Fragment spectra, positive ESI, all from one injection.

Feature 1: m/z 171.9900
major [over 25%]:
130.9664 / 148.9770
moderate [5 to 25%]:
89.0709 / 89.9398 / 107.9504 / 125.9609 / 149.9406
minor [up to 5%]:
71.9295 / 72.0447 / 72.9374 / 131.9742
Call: Reads as inorganic or metal-containing ion. Observed at 0.5 min.

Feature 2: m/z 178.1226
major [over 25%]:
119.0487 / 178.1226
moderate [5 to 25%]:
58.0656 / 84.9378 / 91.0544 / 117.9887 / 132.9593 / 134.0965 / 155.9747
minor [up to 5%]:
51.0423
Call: Mass differences fit C3H9N to 119.0487. Main product ions: 134.0965 C9H12N+, 119.0487 C8H7O+, 91.0544 C7H7+. Likely formula C11H16NO ([M]+, ion C11H16NO+). Observed at 0.4 min.
Candidates for C11H16NO [M]+, with the chance of each: 0.17 (2-formylphenyl)methyl-trimethylazanium, C[N+](C)(C)Cc1ccccc1C=O | 0.14 trimethyl(phenacyl)azanium, C[N+](C)(C)CC(=O)c1ccccc1 | 0.12 (3-formylphenyl)methyl-trimethylazanium, C[N+](C)(C)Cc1cccc(C=O)c1 | 0.10 (4-formylphenyl)methyl-trimethylazanium, C[N+](C)(C)Cc1ccc(C=O)cc1 | 0.47 not listed

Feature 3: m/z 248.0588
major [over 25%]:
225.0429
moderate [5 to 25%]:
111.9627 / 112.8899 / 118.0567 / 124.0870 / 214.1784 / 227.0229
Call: Reads as siloxane background ion. Observed at 8.2 min.

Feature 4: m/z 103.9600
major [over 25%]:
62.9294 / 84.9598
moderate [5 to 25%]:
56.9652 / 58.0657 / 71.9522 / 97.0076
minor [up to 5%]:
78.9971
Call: Reads as inorganic or metal-containing ion. Observed at 0.4 min.

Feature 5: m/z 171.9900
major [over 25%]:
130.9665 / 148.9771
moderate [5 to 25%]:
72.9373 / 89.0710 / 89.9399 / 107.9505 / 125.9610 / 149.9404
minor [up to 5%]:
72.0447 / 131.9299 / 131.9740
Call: Reads as inorganic or metal-containing ion. Observed at 1.5 min.

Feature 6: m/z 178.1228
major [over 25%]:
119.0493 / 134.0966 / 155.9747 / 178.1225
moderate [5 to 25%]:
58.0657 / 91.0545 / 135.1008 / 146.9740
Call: Mass differences fit C3H9N to 119.0493. Main product ions: 134.0966 C9H12N+, 119.0493 C8H7O+, 91.0545 C7H7+. Likely formula C11H16NO ([M]+, ion C11H16NO+). Observed at 4.3 min.
Candidates for C11H16NO [M]+, with the chance of each: 0.17 (2-formylphenyl)methyl-trimethylazanium, C[N+](C)(C)Cc1ccccc1C=O | 0.14 trimethyl(phenacyl)azanium, C[N+](C)(C)CC(=O)c1ccccc1 | 0.12 (3-formylphenyl)methyl-trimethylazanium, C[N+](C)(C)Cc1cccc(C=O)c1 | 0.10 (4-formylphenyl)methyl-trimethylazanium, C[N+](C)(C)Cc1ccc(C=O)cc1 | 0.47 not listed

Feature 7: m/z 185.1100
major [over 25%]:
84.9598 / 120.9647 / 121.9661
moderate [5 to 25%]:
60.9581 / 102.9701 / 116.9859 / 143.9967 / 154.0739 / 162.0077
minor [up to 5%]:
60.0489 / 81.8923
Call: Reads as inorganic or metal-containing ion. Observed at 4.6 min.

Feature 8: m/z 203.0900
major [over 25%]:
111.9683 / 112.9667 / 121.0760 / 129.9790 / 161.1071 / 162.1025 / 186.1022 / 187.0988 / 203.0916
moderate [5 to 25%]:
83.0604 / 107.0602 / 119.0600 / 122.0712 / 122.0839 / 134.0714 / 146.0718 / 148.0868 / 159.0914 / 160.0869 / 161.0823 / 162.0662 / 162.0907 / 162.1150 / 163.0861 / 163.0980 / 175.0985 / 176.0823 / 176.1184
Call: No formula scored well. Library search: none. Observed at 11.8 min.

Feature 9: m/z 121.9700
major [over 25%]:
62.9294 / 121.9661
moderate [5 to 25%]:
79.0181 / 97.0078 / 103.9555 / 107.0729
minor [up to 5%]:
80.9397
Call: Reads as inorganic or metal-containing ion. Observed at 3.1 min.

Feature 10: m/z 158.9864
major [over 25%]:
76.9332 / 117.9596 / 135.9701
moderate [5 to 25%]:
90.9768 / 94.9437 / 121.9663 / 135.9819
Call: Reads as inorganic or metal-containing ion. Observed at 8.2 min.

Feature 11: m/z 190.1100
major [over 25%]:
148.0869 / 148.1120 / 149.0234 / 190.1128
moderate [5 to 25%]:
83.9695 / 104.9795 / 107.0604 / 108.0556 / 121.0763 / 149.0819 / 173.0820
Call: No formula scored well. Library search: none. Observed at 9.1 min.

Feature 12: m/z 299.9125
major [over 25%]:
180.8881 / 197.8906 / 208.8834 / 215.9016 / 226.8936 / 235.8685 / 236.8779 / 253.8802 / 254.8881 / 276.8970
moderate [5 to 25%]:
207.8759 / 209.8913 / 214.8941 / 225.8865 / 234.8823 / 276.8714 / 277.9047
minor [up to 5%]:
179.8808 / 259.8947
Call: Reads as inorganic or metal-containing ion. Observed at 11.9 min.

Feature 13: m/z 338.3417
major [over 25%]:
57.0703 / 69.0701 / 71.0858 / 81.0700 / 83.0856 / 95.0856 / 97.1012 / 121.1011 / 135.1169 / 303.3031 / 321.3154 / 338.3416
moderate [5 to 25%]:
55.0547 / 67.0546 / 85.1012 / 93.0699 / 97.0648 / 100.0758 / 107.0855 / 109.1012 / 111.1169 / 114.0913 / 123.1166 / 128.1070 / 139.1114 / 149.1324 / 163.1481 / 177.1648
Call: Mass differences fit NH3 to 321.3154. Assigned ions: 97.1012 C7H13+, 83.0856 C6H11+, 69.0701 C5H9+. Likely formula C22H43NO ([M+H]+, ion C22H44NO+). Observed at 9.0 min.

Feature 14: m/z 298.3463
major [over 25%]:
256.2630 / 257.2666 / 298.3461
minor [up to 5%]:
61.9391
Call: Ion formula probably C20H44N+. Observed at 7.6 min.

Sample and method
Mass spectrometer: Q Exactive
Method: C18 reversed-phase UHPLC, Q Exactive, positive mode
Run type: blank
Study: SEED - Rat Cecum
